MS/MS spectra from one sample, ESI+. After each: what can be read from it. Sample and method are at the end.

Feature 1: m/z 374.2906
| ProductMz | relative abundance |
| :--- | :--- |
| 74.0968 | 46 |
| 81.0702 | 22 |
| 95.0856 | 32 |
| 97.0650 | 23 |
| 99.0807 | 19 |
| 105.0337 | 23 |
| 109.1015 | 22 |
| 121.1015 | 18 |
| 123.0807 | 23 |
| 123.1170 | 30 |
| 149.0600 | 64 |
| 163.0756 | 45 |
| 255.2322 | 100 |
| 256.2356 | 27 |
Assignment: Best ion formula, uncertain: C20H40NO5+. Elutes at 4.9 min.

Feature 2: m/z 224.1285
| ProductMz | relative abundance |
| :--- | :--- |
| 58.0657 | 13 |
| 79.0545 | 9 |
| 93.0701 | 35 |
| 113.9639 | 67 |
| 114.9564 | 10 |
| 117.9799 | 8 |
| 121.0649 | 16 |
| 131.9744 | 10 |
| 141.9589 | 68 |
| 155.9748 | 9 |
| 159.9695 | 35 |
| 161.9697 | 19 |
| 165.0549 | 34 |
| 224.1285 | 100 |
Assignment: Losses from the precursor: C3H9N to 165.0549. Composition C12H18NO3+; not identified further. This scan alone may not settle the call. Much of the strong signal is not assigned to this ion. Elutes at 4.9 min.

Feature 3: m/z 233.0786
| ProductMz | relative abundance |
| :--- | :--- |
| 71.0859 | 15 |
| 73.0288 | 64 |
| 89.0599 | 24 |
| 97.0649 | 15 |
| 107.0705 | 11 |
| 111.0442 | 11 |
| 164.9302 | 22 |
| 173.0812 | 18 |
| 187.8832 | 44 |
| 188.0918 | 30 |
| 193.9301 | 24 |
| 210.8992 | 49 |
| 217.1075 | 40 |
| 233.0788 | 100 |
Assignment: Best ion formula, uncertain: C11H14NaO4+. This ion alone may not settle the call. Elutes at 4.8 min.

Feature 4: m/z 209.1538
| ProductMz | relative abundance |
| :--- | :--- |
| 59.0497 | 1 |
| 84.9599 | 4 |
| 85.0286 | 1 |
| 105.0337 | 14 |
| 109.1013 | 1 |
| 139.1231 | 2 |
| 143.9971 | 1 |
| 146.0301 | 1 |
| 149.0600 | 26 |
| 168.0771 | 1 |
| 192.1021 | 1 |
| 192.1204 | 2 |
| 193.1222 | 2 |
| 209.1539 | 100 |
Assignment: Best ion formula, uncertain: C13H21O2+. Elutes at 4.9 min.

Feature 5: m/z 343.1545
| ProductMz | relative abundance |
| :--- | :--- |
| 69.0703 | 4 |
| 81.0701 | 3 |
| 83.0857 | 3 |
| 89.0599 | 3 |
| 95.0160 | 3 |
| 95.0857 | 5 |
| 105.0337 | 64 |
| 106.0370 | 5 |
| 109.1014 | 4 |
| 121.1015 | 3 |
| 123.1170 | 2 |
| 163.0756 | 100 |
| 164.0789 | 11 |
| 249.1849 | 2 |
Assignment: Tentatively Di(propylene glycol) dibenzoate, CC(COCC(C)OC(=O)c1ccccc1)OC(=O)c1ccccc1 (C20H22O5, [M+H]+). Likely class: Benzene and substituted derivatives. Elutes at 4.8 min.
Possible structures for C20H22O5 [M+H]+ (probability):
- Di(propylene glycol) dibenzoate, CC(COCC(C)OC(=O)c1ccccc1)OC(=O)c1ccccc1, p=0.59
- 2-(2-benzoyloxypropoxy)propyl benzoate, CC(COC(=O)c1ccccc1)OCC(C)OC(=O)c1ccccc1, p=0.11
- 3-(3-benzoyloxypropoxy)propyl benzoate, O=C(OCCCOCCCOC(=O)c1ccccc1)c1ccccc1, p=0.10
- 2-(1-benzoyloxypropan-2-yloxy)propyl benzoate, CC(COC(=O)c1ccccc1)OC(C)COC(=O)c1ccccc1, p=0.09
- other, p=0.11

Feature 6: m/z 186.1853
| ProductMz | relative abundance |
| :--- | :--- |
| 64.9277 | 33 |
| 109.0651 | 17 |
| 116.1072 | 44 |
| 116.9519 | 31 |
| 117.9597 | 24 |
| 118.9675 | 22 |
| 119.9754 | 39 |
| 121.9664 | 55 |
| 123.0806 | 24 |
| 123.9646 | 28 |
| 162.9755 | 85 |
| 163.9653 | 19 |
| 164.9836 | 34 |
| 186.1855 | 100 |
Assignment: C11H24NO+; most likely C11H23NO as [M+H]+. No structure assigned. Much of the strong signal is not assigned to this ion. Elutes at 4.6 min.

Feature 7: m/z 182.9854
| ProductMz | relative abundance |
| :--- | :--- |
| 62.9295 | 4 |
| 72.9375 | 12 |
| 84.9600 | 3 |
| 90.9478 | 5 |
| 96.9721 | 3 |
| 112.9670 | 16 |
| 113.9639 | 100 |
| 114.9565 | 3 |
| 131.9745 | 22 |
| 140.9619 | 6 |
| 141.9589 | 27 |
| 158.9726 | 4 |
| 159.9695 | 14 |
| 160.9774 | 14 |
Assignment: Likely inorganic or metal-containing ion. Elutes at 4.6 min.

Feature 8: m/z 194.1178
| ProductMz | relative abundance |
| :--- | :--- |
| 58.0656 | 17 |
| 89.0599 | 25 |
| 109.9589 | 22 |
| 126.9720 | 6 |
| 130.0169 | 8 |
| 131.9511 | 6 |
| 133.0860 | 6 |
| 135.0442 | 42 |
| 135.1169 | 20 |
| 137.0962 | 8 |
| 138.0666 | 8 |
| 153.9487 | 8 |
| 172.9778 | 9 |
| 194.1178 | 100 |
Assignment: Losses from the precursor: C3H9N to 135.0442. Best ion formula, uncertain: C11H16NO2+. Elutes at 4.8 min.
Possible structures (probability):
- (4-carboxyphenyl)methyl-trimethylazanium, C[N+](C)(C)Cc1ccc(C(=O)O)cc1 as [M]+, p=0.15
- 1,3-Benzodioxolylbutanamine, CCC(N)Cc1ccc2c(c1)OCO2 as [M+H]+, p=0.08
- other, p=0.77

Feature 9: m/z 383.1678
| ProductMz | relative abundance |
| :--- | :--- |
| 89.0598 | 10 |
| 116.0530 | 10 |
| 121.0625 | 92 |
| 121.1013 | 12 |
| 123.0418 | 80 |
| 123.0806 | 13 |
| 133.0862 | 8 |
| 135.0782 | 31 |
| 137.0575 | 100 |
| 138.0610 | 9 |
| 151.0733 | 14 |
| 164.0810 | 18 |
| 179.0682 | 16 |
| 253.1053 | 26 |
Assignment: C17H28NaO8+; most likely C17H28O8 as [M+Na]+. No structure assigned. Elutes at 4.8 min.

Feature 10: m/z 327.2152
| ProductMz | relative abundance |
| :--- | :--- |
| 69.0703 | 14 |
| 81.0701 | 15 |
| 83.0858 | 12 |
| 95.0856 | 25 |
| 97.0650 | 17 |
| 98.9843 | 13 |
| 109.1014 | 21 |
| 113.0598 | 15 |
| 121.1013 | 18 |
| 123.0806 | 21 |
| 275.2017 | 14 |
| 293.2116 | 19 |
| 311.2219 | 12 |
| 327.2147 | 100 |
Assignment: C16H32NaO5+; most likely C16H32O5 as [M+Na]+. No structure assigned. This ion alone may not settle the call. Elutes at 4.7 min.

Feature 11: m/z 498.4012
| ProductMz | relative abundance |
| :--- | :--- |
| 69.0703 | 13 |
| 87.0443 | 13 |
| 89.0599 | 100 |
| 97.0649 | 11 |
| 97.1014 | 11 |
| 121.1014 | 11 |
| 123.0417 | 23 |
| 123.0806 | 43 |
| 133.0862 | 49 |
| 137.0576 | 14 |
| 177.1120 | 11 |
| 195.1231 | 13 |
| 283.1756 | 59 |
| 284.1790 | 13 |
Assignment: By mass alone: 133.0862 C6H13O3+, 89.0599 C4H9O2+, 69.0703 C5H9+. Formula: undetermined. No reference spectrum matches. Elutes at 4.7 min.

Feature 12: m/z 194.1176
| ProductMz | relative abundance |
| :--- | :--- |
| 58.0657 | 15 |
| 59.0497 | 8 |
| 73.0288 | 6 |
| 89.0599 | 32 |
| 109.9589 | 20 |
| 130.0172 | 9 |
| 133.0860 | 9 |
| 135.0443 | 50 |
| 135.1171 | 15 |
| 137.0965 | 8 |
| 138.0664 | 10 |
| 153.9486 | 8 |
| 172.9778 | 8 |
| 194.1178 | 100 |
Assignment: Losses from the precursor: C3H9N to 135.0443. Best ion formula, uncertain: C11H16NO2+. Elutes at 4.6 min.
Possible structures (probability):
- (4-carboxyphenyl)methyl-trimethylazanium, C[N+](C)(C)Cc1ccc(C(=O)O)cc1 as [M]+, p=0.15
- 1,3-Benzodioxolylbutanamine, CCC(N)Cc1ccc2c(c1)OCO2 as [M+H]+, p=0.08
- other, p=0.77

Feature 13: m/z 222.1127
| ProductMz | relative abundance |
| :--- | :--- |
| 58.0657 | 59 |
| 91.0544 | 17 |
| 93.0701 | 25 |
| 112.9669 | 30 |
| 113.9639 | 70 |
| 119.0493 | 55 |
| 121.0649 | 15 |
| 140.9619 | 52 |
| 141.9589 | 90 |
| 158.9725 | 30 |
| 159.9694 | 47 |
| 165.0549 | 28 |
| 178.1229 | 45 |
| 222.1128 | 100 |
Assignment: Losses from the precursor: CO2 to 178.1229, C5H7NO3 to 93.0701. Best ion formula, uncertain: C12H16NO3+. Elutes at 4.7 min.

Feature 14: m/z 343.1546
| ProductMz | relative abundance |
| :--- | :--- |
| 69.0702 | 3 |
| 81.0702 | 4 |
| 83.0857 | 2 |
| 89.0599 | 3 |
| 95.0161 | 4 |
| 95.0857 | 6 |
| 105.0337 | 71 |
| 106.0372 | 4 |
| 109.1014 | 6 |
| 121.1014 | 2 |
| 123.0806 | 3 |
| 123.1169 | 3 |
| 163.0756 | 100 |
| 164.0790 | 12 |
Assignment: Tentatively Di(propylene glycol) dibenzoate, CC(COCC(C)OC(=O)c1ccccc1)OC(=O)c1ccccc1 (C20H22O5, [M+H]+). Likely class: Benzene and substituted derivatives. Elutes at 4.6 min.
Possible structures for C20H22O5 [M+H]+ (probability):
- Di(propylene glycol) dibenzoate, CC(COCC(C)OC(=O)c1ccccc1)OC(=O)c1ccccc1, p=0.59
- 2-(2-benzoyloxypropoxy)propyl benzoate, CC(COC(=O)c1ccccc1)OCC(C)OC(=O)c1ccccc1, p=0.11
- 3-(3-benzoyloxypropoxy)propyl benzoate, O=C(OCCCOCCCOC(=O)c1ccccc1)c1ccccc1, p=0.10
- 2-(1-benzoyloxypropan-2-yloxy)propyl benzoate, CC(COC(=O)c1ccccc1)OC(C)COC(=O)c1ccccc1, p=0.09
- other, p=0.11

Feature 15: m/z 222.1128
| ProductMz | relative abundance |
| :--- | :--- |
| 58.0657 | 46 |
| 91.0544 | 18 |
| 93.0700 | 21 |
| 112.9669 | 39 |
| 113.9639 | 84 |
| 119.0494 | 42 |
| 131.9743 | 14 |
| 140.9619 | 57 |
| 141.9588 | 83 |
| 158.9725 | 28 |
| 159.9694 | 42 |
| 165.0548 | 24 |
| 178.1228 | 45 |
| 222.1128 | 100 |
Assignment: Losses from the precursor: CO2 to 178.1228, C5H7NO3 to 93.0700. Best ion formula, uncertain: C12H16NO3+. Much of the strong signal is not assigned to this ion. Elutes at 4.9 min.

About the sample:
Acquired on: Q Exactive
Method: C18 positive mode DDA Q Exactive
Run type: blank
Dataset: Maternal Infant Mouse Antibiotics
